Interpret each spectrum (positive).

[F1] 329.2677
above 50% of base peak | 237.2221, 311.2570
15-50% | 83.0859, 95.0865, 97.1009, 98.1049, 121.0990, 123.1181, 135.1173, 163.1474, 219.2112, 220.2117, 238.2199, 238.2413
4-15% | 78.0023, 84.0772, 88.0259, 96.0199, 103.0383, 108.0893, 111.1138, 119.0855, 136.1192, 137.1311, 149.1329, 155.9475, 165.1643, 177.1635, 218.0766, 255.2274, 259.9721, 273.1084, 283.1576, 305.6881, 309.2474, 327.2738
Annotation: Likely the lipid MG 16:1 (C19H36O4, [M+H]+). Confidence 0.73. Eluted at 506 s.
Peak assignments: m/z 83.0859 C6H11+; m/z 95.0865 C7H11+; m/z 96.0199 C5H4O2+•; m/z 97.1009 C7H13+; m/z 103.0383 C4H7O3+; m/z 119.0855 C9H11+; m/z 135.1173 C10H15+; m/z 149.1329 C11H17+; m/z 163.1474 C12H19+; m/z 165.1643 C12H21+; m/z 177.1635 C13H21+; m/z 219.2112 C16H27+; m/z 237.2221 C16H29O+ (loss of C3H8O3)

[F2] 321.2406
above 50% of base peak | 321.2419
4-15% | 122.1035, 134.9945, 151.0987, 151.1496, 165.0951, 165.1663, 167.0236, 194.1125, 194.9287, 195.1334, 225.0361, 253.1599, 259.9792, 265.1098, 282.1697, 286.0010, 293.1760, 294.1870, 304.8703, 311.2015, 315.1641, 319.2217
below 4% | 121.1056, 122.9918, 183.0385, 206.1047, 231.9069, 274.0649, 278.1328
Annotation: Composition C18H34NaO3+; not identified further. This ion alone may not settle the call. Eluted at 506 s.

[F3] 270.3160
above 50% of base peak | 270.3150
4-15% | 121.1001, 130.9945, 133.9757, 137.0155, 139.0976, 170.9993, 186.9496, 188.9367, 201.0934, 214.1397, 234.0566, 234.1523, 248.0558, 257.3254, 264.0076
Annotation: Tentative composition C18H40N+. Eluted at 512 s.

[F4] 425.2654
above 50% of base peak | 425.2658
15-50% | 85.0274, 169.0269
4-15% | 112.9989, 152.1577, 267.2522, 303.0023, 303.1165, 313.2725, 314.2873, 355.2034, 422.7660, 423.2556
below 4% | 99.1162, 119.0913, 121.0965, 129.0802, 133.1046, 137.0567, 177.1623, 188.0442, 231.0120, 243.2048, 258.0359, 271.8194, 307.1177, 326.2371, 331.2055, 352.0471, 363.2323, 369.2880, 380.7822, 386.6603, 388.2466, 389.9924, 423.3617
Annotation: Tentative composition C25H38NaO4+. This ion alone may not settle the call. Eluted at 516 s.

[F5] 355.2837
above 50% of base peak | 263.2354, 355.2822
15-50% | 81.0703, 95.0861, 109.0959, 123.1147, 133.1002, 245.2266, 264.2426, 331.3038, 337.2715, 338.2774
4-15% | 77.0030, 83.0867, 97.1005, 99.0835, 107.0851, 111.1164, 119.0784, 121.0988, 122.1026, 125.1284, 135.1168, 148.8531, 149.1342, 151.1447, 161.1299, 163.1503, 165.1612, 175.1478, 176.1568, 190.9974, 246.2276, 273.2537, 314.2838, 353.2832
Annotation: By mass alone: 135.1168 C10H15+, 111.1164 C8H15+, 107.0851 C8H11+, 81.0703 C6H9+. Formula: undetermined. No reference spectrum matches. Eluted at 519 s.

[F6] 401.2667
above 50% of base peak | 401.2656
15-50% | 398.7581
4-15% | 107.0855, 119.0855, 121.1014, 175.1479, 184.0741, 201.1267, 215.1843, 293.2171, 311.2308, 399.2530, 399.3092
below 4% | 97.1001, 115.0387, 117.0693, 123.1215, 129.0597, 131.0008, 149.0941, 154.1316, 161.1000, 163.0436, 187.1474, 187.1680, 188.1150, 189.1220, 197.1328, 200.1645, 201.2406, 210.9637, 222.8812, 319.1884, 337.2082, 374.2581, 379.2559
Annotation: By mass alone: 121.1014 C9H13+, 119.0855 C9H11+, 115.0387 C5H7O3+, 107.0855 C8H11+. Formula: undetermined. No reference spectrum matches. Eluted at 519 s.

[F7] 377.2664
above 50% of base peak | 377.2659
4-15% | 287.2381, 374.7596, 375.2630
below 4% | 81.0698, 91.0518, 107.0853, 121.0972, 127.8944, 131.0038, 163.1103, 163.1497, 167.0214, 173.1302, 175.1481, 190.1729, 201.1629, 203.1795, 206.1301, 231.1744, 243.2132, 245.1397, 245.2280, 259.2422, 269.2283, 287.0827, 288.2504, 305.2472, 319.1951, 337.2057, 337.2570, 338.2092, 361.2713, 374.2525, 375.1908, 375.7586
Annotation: Composition C21H38NaO4+; not identified further. This ion alone may not settle the call. Eluted at 521 s.

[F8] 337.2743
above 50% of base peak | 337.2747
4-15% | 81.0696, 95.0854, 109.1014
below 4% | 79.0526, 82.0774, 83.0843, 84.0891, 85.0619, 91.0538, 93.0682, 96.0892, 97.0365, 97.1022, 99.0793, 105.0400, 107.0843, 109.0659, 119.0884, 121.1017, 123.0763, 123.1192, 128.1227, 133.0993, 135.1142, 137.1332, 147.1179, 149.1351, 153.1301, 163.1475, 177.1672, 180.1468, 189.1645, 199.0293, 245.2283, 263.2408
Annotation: Composition C21H37O3+; not identified further. A better scan would help confirm this. Confidence 0.95. Eluted at 521 s.
Chance of each structure for C21H36O3 [M+H]+: 0.08 oxiran-2-ylmethyl (9Z,12Z)-octadeca-9,12-dienoate, CCCCCC=CCC=CCCCCCCCC(=O)OCC1CO1; 0.06 C=CC(O)CCC1C(C)(OC(C)=O)CCC2C(C)(C)CCCC21C; 0.86 other
Peak assignments: m/z 81.0696 C6H9+; m/z 91.0538 C7H7+; m/z 95.0854 C7H11+; m/z 109.1014 C8H13+; m/z 121.1017 C9H13+; m/z 137.1332 C10H17+; m/z 163.1475 C12H19+; m/z 189.1645 C14H21+; m/z 337.2747 C21H37O3+ precursor

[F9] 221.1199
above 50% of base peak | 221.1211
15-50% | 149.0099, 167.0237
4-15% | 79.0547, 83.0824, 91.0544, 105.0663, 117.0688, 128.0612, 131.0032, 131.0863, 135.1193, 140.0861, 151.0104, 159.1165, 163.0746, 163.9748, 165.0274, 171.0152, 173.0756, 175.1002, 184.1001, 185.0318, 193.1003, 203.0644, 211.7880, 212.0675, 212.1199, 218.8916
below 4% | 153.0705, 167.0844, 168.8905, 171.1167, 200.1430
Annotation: Precursor loses C3H2O3 to 135.1193. Formula: undetermined. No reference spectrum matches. Eluted at 521 s.

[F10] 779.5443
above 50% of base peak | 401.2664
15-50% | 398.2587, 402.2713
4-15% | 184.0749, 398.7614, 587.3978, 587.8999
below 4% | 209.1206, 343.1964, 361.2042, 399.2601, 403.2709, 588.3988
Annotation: Tentatively the lipid MG 20:4 (C23H38O4, [2M+Na]+). This ion alone may not settle the call. Confidence 0.53. Eluted at 526 s.
Peak assignments: m/z 401.2664 C23H38NaO4+

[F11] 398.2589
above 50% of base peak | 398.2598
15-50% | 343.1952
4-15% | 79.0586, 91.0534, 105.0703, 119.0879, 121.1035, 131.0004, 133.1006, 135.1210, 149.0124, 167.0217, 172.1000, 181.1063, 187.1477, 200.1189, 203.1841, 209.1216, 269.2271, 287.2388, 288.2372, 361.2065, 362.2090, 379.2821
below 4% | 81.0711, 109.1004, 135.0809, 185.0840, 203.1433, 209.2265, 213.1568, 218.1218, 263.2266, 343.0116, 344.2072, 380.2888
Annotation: By mass alone: 135.0809 C9H11O+, 105.0703 C8H9+. Formula: undetermined. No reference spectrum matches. Eluted at 526 s.

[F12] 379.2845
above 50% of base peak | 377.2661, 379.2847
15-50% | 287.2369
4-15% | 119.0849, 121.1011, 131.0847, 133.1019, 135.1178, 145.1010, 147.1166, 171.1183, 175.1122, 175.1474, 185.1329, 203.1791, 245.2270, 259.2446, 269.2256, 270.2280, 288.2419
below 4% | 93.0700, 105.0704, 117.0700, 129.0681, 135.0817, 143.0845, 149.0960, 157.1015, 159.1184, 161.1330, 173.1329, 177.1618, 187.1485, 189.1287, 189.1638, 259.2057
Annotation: Composition C23H39O4+; not identified further. Eluted at 527 s.

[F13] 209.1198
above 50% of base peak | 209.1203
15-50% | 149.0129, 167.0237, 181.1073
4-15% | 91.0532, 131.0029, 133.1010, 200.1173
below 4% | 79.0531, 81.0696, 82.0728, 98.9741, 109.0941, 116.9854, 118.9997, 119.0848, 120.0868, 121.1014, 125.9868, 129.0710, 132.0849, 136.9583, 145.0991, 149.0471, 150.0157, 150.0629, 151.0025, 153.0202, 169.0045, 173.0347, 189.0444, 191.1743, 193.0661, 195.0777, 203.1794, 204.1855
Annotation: Formula: undetermined. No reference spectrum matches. Eluted at 527 s.

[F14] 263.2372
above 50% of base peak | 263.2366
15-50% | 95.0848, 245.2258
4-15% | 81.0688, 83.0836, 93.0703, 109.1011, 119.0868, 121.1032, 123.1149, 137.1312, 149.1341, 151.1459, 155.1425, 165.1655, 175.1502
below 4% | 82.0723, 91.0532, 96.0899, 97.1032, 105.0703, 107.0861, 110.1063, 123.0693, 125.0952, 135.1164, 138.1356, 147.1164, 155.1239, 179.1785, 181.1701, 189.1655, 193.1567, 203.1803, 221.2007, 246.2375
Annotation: Composition C18H31O+; not identified further. A better scan would help confirm this. Eluted at 528 s.

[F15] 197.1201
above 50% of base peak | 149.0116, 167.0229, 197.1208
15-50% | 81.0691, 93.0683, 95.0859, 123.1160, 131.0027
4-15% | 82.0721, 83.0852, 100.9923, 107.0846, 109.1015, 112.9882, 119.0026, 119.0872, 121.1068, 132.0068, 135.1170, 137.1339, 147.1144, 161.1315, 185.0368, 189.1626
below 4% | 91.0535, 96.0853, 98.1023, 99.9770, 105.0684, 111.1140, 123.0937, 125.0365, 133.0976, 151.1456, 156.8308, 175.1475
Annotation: Formula: undetermined. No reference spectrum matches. Eluted at 528 s.

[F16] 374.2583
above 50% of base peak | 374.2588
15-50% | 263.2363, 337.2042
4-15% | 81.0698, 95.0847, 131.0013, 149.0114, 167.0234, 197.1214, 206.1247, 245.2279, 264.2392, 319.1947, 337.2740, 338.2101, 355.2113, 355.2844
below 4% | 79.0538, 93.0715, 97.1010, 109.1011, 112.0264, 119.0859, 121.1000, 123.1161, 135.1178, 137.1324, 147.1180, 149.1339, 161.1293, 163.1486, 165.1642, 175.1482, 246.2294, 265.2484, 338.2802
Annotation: By mass alone: 165.1642 C12H21+, 163.1486 C12H19+, 137.1324 C10H17+, 109.1011 C8H13+, 81.0698 C6H9+, 79.0538 C6H7+. Formula: undetermined. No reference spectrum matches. Eluted at 528 s.

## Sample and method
Sample origin: Mus musculus
Acquired on: Bruker impact HD (Q-TOF)
Preparation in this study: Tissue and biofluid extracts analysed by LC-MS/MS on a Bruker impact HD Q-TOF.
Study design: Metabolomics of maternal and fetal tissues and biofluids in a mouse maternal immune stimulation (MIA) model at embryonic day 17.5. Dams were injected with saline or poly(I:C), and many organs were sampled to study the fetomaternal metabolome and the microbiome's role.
Time: embryonic day 17.5
Treatment: saline (vehicle control)
Material: maternal small intestine
Study: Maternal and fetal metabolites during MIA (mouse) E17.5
